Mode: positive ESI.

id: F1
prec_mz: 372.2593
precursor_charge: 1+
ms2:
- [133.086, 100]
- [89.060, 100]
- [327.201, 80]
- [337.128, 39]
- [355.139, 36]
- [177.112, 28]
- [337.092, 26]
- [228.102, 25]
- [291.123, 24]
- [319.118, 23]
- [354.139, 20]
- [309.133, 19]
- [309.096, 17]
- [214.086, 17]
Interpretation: Ion formula C16H38NO8+; adduct and structure open. This scan alone may not settle the call. Retention time: 3.3 min.

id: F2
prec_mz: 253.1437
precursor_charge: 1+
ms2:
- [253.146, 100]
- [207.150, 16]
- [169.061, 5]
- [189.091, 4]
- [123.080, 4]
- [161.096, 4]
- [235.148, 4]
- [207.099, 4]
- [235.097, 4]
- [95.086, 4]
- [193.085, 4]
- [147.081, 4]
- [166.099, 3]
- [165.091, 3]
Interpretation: By mass alone: 95.086 C7H11+. Retention time: 3.7 min.

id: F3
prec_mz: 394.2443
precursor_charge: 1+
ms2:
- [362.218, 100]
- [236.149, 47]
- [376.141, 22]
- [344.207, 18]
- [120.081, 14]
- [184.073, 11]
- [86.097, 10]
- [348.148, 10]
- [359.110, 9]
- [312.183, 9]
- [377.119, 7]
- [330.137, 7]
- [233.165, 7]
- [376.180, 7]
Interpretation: Ion C18H36NO8+, likely [M+H]+ of C18H35NO8; structure open. Retention time: 3.9 min.
Peak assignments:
- 362.218: C17H32NO7+ loss of CH4O
- 344.207: C17H30NO6+ loss of CH6O2
- 236.149: C10H22NO5+
- 184.073: C9H12O4+•
- 120.081: C8H10N+
- 86.097: C5H12N+

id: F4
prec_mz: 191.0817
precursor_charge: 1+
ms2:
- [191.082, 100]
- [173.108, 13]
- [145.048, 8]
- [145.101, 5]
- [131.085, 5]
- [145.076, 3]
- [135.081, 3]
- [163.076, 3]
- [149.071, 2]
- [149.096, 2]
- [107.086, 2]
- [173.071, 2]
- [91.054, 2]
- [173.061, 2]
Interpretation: Ion formula probably C10H11N2O2+. Retention time: 4.1 min.

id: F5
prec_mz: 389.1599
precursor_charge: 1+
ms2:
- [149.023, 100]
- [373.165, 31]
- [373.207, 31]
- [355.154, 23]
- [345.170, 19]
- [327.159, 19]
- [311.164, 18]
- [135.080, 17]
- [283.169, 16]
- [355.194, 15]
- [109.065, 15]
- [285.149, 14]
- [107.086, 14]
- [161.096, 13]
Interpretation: Ion formula probably C21H25O7+. Retention time: 6.6 min.
Peak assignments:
- 345.170: C20H25O5+ loss of CO2
- 327.159: C20H23O4+ loss of CH2O3
- 311.164: C20H23O3+ loss of CH2O4
- 285.149: C18H21O3+
- 283.169: C19H23O2+
- 161.096: C11H13O+
- 149.023: C8H5O3+
- 135.080: C9H11O+
- 109.065: C7H9O+
- 107.086: C8H11+

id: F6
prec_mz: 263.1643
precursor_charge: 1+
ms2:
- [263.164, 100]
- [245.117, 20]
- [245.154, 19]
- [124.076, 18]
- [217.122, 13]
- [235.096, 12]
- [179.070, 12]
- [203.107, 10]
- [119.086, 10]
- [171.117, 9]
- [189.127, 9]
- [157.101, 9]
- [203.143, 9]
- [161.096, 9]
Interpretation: Ion formula C16H23O3+; adduct and structure open. Retention time: 7.4 min.
Structure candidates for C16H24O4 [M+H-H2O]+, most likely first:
- 0.30 CC1CCCC=CC2CC(O)CC2C(O)C=CC(=O)O1
- 0.70 something else
Peak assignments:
- 263.164: C16H23O3+ (precursor)
- 245.154: C16H21O2+ loss of H2O
- 217.122: C14H17O2+ loss of C2H6O
- 203.143: C14H19O+ loss of C2H4O2
- 203.107: C13H15O2+ loss of C3H8O
- 189.127: C13H17O+ loss of C3H6O2
- 179.070: C10H11O3+ loss of C6H12
- 171.117: C13H15+ loss of C3H8O3
- 161.096: C11H13O+
- 157.101: C12H13+
- 119.086: C9H11+

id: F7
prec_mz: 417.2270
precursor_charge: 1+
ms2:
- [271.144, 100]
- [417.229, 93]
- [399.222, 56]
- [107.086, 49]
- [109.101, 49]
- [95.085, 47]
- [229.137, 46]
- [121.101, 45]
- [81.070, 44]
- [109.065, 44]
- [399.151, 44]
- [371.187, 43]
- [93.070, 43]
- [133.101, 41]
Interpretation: Ion formula probably C24H33O6+. Retention time: 7.8 min.
Peak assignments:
- 417.229: C24H33O6+ (precursor)
- 109.101: C8H13+
- 109.065: C7H9O+
- 107.086: C8H11+
- 95.085: C7H11+
- 93.070: C7H9+
- 81.070: C6H9+

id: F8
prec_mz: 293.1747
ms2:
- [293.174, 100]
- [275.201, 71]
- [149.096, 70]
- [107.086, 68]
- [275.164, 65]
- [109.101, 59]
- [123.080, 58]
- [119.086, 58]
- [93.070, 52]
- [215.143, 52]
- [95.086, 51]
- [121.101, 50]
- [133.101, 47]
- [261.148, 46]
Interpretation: Ion formula C17H25O4+; adduct and structure open. Retention time: 8.9 min.
Peak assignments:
- 293.174: C17H25O4+ (precursor)
- 275.164: C17H23O3+ loss of H2O
- 261.148: C16H21O3+ loss of CH4O
- 215.143: C15H19O+ loss of C2H6O3
- 149.096: C10H13O+
- 119.086: C9H11+
- 109.101: C8H13+
- 107.086: C8H11+
- 95.086: C7H11+
- 93.070: C7H9+

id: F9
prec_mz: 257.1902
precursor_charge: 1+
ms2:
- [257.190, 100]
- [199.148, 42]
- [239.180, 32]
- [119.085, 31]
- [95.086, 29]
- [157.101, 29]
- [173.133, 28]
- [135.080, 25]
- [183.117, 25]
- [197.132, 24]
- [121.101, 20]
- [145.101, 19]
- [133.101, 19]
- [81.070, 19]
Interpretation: Ion formula C18H25O+; adduct and structure open. This scan alone may not settle the call. Retention time: 9.6 min.
Peak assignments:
- 257.190: C18H25O+ (precursor)
- 239.180: C18H23+ loss of H2O
- 199.148: C15H19+ loss of C3H6O
- 197.132: C15H17+ loss of C3H8O
- 183.117: C14H15+ loss of C4H10O
- 173.133: C13H17+ loss of C5H8O
- 157.101: C12H13+
- 145.101: C11H13+
- 135.080: C9H11O+
- 119.085: C9H11+
- 95.086: C7H11+
- 81.070: C6H9+

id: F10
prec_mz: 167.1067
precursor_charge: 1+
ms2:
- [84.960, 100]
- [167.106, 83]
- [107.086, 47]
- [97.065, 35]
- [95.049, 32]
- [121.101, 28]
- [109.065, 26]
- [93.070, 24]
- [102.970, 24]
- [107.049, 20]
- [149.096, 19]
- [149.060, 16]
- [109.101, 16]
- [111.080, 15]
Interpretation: Ion C10H15O2+, likely [M+H]+ of C10H14O2; structure open. Retention time: 10.0 min.
Peak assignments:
- 167.106: C10H15O2+ (precursor)
- 149.096: C10H13O+ loss of H2O
- 111.080: C7H11O+ loss of C3H4O
- 109.101: C8H13+ loss of C2H2O2
- 109.065: C7H9O+ loss of C3H6O
- 107.086: C8H11+ loss of C2H4O2
- 107.049: C7H7O+ loss of C3H8O
- 97.065: C6H9O+ loss of C4H6O
- 95.049: C6H7O+ loss of C4H8O
- 93.070: C7H9+ loss of C3H6O2

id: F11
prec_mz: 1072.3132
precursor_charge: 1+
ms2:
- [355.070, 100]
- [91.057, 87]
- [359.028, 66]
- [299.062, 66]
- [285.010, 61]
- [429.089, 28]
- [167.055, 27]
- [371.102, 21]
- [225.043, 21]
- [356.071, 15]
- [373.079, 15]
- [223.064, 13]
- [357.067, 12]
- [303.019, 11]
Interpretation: Reads as siloxane background ion. Retention time: 11.7 min.

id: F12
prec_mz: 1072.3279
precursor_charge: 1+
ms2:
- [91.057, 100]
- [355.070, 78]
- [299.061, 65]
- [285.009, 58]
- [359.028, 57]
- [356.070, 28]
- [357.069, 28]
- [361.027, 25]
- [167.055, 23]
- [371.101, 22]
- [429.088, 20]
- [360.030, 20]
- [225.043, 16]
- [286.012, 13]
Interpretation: Reads as siloxane background ion. Retention time: 12.2 min.

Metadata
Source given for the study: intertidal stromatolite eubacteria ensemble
Mass spectrometer: Q Exactive
Run details: material: pool water (dissolved organic matter); method: C18 reverse phase, positive ESI, Q Exactive; extract: methanol (100%); setting: stromatolite barrage pool; site: S3
Study: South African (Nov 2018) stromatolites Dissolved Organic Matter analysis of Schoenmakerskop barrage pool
